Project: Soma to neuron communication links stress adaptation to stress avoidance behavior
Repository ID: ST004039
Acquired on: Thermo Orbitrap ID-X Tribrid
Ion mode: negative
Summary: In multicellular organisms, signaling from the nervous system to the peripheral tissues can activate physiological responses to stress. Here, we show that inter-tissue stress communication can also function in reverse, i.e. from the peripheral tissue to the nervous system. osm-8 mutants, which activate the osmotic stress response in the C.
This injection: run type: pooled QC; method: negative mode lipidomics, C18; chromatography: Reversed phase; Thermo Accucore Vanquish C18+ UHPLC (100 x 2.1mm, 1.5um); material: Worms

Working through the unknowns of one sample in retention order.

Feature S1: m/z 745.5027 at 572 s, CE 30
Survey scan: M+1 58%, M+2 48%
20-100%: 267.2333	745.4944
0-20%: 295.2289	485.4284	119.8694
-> C40H74O10P-; most likely C40H75O10P as [M-H]-. No structure assigned. Likely class: Glycerophospholipids. This scan alone may not settle the call.

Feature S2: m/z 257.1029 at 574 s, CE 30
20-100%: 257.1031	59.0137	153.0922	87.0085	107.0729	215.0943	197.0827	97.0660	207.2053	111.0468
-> Ion formula probably C12H17O6-. The spectrum may be mixed.

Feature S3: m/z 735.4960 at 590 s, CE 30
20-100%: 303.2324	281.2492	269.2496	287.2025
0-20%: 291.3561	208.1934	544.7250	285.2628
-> Peaks explained: 303.2324 C20H31O2-, 287.2025 C19H27O2-, 281.2492 C18H33O2-, 269.2496 C17H33O2-. C42H72O8P-; most likely C42H73O8P as [M-H]-. No structure assigned. Likely class: Glycerophospholipids.

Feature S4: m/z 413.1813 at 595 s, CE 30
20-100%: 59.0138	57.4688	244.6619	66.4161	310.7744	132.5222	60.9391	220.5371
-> Ion formula probably C20H29O9-. Much of the strong signal is not assigned to this ion. The spectrum may be mixed.

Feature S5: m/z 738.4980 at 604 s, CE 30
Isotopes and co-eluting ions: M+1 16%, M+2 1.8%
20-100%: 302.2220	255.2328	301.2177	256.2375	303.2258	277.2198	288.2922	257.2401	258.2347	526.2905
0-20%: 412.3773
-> Ion formula probably C41H71NO8P-. What was isolated is the M+2 isotope of that ion.

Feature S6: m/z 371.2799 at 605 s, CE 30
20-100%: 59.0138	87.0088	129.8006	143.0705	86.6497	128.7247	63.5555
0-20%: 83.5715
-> Assigned ions: 143.0705 C7H11O3-, 87.0088 C3H3O3-, 59.0138 C2H3O2-. Ion formula C21H39O5-; adduct and structure open. The spectrum may be mixed.

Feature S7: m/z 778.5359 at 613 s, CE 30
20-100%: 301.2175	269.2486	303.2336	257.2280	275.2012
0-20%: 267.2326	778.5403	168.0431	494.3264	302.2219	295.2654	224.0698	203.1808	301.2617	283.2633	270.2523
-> Peaks explained: 303.2336 C20H31O2-, 301.2175 C20H29O2-, 269.2486 C17H33O2-, 257.2280 C19H29-. C44H77NO8P-; most likely C44H78NO8P as [M-H]-. No structure assigned. Likely class: Glycerophospholipids. The spectrum may be mixed.

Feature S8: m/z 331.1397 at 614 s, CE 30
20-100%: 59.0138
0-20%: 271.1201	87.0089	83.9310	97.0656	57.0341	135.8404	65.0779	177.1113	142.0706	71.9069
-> Ion formula C15H23O8-; adduct and structure open. This scan alone may not settle the call. The spectrum may be mixed.

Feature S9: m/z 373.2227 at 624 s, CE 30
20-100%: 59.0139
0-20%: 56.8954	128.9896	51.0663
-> Ion formula probably C19H33O7-. The spectrum may be mixed.

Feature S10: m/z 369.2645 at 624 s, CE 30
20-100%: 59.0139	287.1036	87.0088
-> Fragment formulas: 87.0088 C3H3O3-, 59.0139 C2H3O2-. Ion formula probably C21H37O5-. The spectrum may be mixed.

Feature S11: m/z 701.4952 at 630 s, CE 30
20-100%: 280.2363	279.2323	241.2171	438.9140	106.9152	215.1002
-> Ion formula C38H71NO8P-; adduct and structure open. What was isolated is the M+1 isotope of that ion.

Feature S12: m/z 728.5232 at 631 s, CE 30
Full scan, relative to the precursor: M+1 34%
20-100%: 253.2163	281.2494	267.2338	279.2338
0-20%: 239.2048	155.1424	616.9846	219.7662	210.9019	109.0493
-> Peaks explained: 281.2494 C18H33O2-, 279.2338 C18H31O2-, 267.2338 C17H31O2-. Ion formula C40H75NO8P-; adduct and structure open.

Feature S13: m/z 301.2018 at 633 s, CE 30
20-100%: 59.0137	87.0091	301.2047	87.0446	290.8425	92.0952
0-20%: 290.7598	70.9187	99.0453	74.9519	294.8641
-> Ion formula C16H29O5-; adduct and structure open. This scan alone may not settle the call. The spectrum may be mixed.

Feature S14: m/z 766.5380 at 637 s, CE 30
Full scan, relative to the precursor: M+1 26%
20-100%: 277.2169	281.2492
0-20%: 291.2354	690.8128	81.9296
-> C43H77NO8P-; most likely C43H78NO8P as [M-H]-. No structure assigned. Likely class: Glycerophospholipids.
Ranked candidates for C43H78NO8P [M-H]-: CCC=CCC=CCC=CCCCCCCCC(=O)OC(COC(=O)CCCCCCCC=CCCCCCCCC)COP(=O)(O)OCCN(C)C (0.09); CCC=CCC=CCC=CCCCCCCCC(=O)OC(COC=CCCCCCCCCCCCC)COP(=O)(O)OCCNC(=O)CCCCC (0.05); CCC=CCC=CCC=CCCCCCCCC(=O)OC(COC(=O)CCCCCCCCCC=CCCCCCC)COP(=O)(O)OCCN(C)C (0.04); CCC=CCC=CCC=CCCCCCCCC(=O)OCC(COP(=O)(O)OCCN(C)C)OC(=O)CCCCCCCC=CCCCCCCCC (0.04); none of these (0.78)

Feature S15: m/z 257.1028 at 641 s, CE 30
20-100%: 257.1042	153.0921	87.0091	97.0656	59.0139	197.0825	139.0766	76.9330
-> Ion formula C12H17O6-; adduct and structure open. This scan alone may not settle the call. The spectrum may be mixed.

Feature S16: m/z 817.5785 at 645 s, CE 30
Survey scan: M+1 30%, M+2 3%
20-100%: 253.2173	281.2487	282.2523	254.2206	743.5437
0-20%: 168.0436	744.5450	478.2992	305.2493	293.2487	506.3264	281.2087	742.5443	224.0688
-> Probably PC 34:2, C42H80NO8P, as [M+CH3COO]-. What was isolated is the M+1 isotope of that ion.
